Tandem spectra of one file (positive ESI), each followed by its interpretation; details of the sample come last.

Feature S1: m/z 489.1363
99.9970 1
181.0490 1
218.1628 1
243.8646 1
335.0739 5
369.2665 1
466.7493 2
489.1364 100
Ion formula probably C22H26NaO11+. Retention time: 180 s.

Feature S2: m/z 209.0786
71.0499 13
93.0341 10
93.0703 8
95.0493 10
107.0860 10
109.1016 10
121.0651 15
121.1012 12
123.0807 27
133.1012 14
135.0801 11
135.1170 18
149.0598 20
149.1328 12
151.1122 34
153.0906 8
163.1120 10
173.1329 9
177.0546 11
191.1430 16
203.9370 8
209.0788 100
By mass alone: 123.0807 C8H11O+, 109.1016 C8H13+, 107.0860 C8H11+, 95.0493 C6H7O+, 93.0703 C7H9+. Formula: undetermined. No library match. Retention time: 179 s.

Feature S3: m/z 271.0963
91.0547 12 C7H7+
95.0496 6 C6H7O+
107.0495 5 C7H7O+
119.0493 17 C8H7O+
121.0652 5 C8H9O+
137.0596 10 C8H9O2+
141.0705 5 C11H9+
153.0701 17 C12H9+
155.0851 16 C12H11+
165.0698 64 C13H9+
181.0644 14 C13H9O+ (C3H6O3 lost)
183.0806 65 C13H11O+ (C3H4O3 lost)
193.0651 20 C14H9O+ (C2H6O3 lost)
207.0437 6
211.0753 71 C14H11O2+ (C2H4O2 lost)
212.0815 7
221.0602 20 C15H9O2+ (CH6O2 lost)
225.0917 6 C15H13O2+ (CH2O2 lost)
228.0780 10 C14H12O3+•
239.0700 15 C15H11O3+ (CH4O lost)
242.0932 13 C15H14O3+•
271.0960 100 C16H15O4+ precursor
[M+H]+ of C16H14O4; a weak lead is COc1cc(C=Cc2ccc(O)c(C=O)c2)ccc1O or something close to it. Likely class: Stilbenes. Retention time: 177 s.
Ranked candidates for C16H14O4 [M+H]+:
COc1cc(C=Cc2ccc(O)c(C=O)c2)ccc1O, p=0.12
COc1cc(C=Cc2ccc(O)cc2)cc(C=O)c1O (in silico), p=0.05
not listed, p=0.83

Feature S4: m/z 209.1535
69.0342 15 C4H5O+
71.0498 39 C4H7O+
93.0701 21 C7H9+
95.0859 16 C7H11+
99.0445 22 C5H7O2+
105.0702 14 C8H9+
107.0858 22 C8H11+
109.1014 16 C8H13+
119.0858 15 C9H11+ (C4H10O2 lost)
121.0651 23 C8H9O+ (C5H12O lost)
121.1014 17 C9H13+ (C4H8O2 lost)
123.0807 75 C8H11O+ (C5H10O lost)
133.1010 36 C10H13+ (C3H8O2 lost)
149.0598 37
149.0961 18 C10H13O+ (C3H8O lost)
149.1325 24 C11H17+ (C2H4O2 lost)
151.1118 100 C10H15O+ (C3H6O lost)
165.1272 21 C11H17O+ (C2H4O lost)
173.1324 21 C13H17+ (2 H2O lost)
177.0548 19
191.1437 30 C13H19O+ (H2O lost)
209.1533 71 C13H21O2+ precursor
Likely formula C13H20O2 ([M+H]+, ion C13H21O2+). Retention time: 184 s.
Ranked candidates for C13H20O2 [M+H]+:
CC(=O)C=CC12OC1(C)CCCC2(C)C, p=0.22
3,5,5-trimethyl-4-(3-oxobutyl)cyclohex-2-en-1-one, CC(=O)CCC1C(C)=CC(=O)CC1(C)C, p=0.09
not listed, p=0.69

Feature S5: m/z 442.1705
50.0489 4
107.0494 93 C7H7O+
123.0441 97 C7H7O2+
139.0389 100 C7H7O3+
147.0448 5 C9H7O2+
151.0387 19 C8H7O3+
153.0181 67 C7H5O4+
165.0538 8
205.9879 5
235.0571 5
273.0717 6
291.0875 9 C15H15O6+
399.8358 5
Likely formula C20H24O10 ([M+NH4]+, ion C20H28NO10+). Retention time: 176 s.

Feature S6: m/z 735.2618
77.1112 4
103.0644 4
175.0366 100 C8H8NaO3+
176.0397 5
189.0524 9 C9H10NaO3+
219.0627 9 C10H12NaO4+
385.1262 13 C19H22NaO7+
399.1429 11 C20H24NaO7+
521.1526 5
735.2538 8
Ion formula probably C37H44NaO14+. Retention time: 176 s.
Ranked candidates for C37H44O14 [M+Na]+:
COc1cc(C(O)C(CO)Oc2ccc(C(O)C(CO)Oc3ccc(C(O)C(CO)c4ccc(O)c(OC)c4)cc3OC)cc2OC)ccc1O, p=0.13
not listed, p=0.87

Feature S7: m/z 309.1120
147.0443 9 C9H7O2+
183.0802 4 C13H11O+
193.0652 2
207.0812 3
211.0751 100 C14H11O2+ (C5H6O2 lost)
212.0787 5
217.1009 2
223.0757 4
225.0907 43 C15H13O2+ (C4H4O2 lost)
226.0953 3
245.0957 4 C18H13O+ (CH2O2 + H2O lost)
249.0901 6
261.0919 2
263.1066 18 C18H15O2+ (CH2O2 lost)
267.1010 4
273.0894 2
277.0677 3
291.1011 14
292.1060 3
Likely formula C19H16O4 ([M+H]+, ion C19H17O4+). Retention time: 167 s.
Ranked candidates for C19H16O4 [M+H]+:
O=C1C=Cc2ccc(O)c(c2)-c2cc(ccc2O)CCC(=O)C1 (in silico), p=0.13
O=C1C=CC(=O)Cc2ccc(O)c(c2)-c2cc(ccc2O)CC1 (in silico), p=0.04
not listed, p=0.83

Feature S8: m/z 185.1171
56.9656 7
67.0550 9 C5H7+
69.0704 14 C5H9+
71.0498 84 C4H7O+
79.0548 32 C6H7+
81.0704 34 C6H9+
83.0496 7 C5H7O+
83.0862 9 C6H11+
84.9605 20
85.0290 12 C4H5O2+
91.0548 7 C7H7+ (C3H10O3 lost)
93.0703 55 C7H9+ (C3H8O3 lost)
95.0859 17 C7H11+ (C3H6O3 lost)
105.0702 10 C8H9+ (C2H8O3 lost)
107.0858 30 C8H11+ (C2H6O3 lost)
121.1013 48 C9H13+ (CH2O2 + H2O lost)
125.0960 28 C8H13O+ (C2H4O2 lost)
131.0856 16 C10H11+ (3 H2O lost)
139.1117 100 C9H15O+ (CH2O2 lost)
149.0961 38 C10H13O+ (2 H2O lost)
167.1067 11 C10H15O2+ (H2O lost)
185.1167 45 C10H17O3+ precursor
Likely formula C10H16O3 ([M+H]+, ion C10H17O3+). Retention time: 181 s.

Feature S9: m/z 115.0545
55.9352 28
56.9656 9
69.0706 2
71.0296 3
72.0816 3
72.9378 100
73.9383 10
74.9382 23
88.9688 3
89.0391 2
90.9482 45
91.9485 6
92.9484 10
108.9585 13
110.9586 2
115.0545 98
The ion is C9H7+. May be an in-source fragment. Some main peaks are unassigned, so the spectrum may be mixed. Retention time: 193 s.

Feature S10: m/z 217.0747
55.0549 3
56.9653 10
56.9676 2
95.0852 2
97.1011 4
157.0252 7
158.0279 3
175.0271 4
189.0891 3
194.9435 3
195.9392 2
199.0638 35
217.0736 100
Reads as calcium adduct ion (CaC9H16NONa+). Retention time: 166 s.

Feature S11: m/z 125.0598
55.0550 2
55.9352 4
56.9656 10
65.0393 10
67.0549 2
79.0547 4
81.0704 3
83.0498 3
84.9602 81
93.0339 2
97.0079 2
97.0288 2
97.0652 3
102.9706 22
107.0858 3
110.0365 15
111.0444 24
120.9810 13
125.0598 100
Likely formula C7H8O2 ([M+H]+, ion C7H9O2+). Retention time: 172 s.

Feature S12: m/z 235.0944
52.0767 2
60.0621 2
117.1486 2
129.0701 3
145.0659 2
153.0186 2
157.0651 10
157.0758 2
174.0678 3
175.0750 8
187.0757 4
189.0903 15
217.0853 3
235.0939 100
Ion formula probably C11H16NaO4+. Another ion of the same compound would help confirm this. Retention time: 184 s.

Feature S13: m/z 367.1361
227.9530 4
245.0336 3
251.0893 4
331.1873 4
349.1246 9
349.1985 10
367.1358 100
Ion formula probably C16H24NaO8+. Retention time: 188 s.

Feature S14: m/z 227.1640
55.0551 7 C4H7+
57.0343 8 C3H5O+
69.0341 16 C4H5O+
71.0498 19 C4H7O+
73.0293 8 C3H5O2+
79.0550 8 C6H7+
91.0548 8 C7H7+
107.0859 12 C8H11+
109.1013 32 C8H13+
123.0806 20 C8H11O+
125.0961 100 C8H13O+
127.0753 7 C7H11O2+
127.1119 12 C8H15O+
133.1014 10 C10H13+ (C3H10O3 lost)
135.0801 8
151.1112 31 C10H15O+ (C3H8O2 lost)
155.0700 18 C8H11O3+ (C5H12 lost)
167.0704 12
173.1330 8 C13H17+ (3 H2O lost)
181.0492 12
191.1428 11 C13H19O+ (2 H2O lost)
209.1530 21 C13H21O2+ (H2O lost)
Likely formula C13H22O3 ([M+H]+, ion C13H23O3+). Retention time: 183 s.

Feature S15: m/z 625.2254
63.9842 5
175.0366 22 C8H8NaO3+
205.0473 100 C9H10NaO4+
324.0347 6
335.8035 7
417.8087 7
541.5132 7
625.2245 21 C31H38NaO12+ precursor
Ion formula probably C31H38NaO12+. Retention time: 189 s.

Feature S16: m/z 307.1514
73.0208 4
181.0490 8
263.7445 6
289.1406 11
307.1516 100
Ion formula probably C15H24NaO5+. A better scan would help confirm this. Retention time: 175 s.

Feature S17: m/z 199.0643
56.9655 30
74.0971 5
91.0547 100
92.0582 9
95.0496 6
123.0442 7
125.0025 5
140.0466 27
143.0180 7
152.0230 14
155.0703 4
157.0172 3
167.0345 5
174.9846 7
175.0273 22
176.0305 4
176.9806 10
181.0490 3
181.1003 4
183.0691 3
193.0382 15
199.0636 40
Reads as calcium adduct ion (CaC8H15O3+). Retention time: 166 s.

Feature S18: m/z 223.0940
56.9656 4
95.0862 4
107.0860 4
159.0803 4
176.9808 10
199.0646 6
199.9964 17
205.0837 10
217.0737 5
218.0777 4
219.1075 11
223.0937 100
Ion formula probably C10H16NaO4+. Another ion of the same compound would help confirm this. Retention time: 165 s.

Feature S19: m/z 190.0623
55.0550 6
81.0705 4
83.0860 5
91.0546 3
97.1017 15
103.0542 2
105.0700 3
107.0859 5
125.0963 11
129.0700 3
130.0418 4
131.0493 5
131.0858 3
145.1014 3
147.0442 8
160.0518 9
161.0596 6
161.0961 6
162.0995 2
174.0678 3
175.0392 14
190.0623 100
Mass differences fit CH2O to 160.0518, C2H4O2 to 130.0418. By mass alone: 129.0700 C10H9+, 125.0963 C8H13O+, 107.0859 C8H11+, 97.1017 C7H13+, 91.0546 C7H7+, 83.0860 C6H11+. Formula: undetermined. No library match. Retention time: 194 s.

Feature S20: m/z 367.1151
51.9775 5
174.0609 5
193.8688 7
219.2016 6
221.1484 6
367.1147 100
Ion formula probably C19H20NaO6+. Another ion of the same compound would help confirm this. Retention time: 167 s.

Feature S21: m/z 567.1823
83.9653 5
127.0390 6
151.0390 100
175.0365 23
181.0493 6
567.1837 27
By mass alone: 151.0390 C8H7O3+, 127.0390 C6H7O3+. Formula: undetermined. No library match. Retention time: 186 s.

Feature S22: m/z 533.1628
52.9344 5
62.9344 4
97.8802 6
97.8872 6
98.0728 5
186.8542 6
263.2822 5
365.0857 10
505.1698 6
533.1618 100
Ion formula probably C24H30NaO12+. Retention time: 186 s.

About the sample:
Instrument: Q Exactive
Run type: blank
Method: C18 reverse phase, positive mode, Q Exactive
Study: ONR Primary - Stool and Plasma
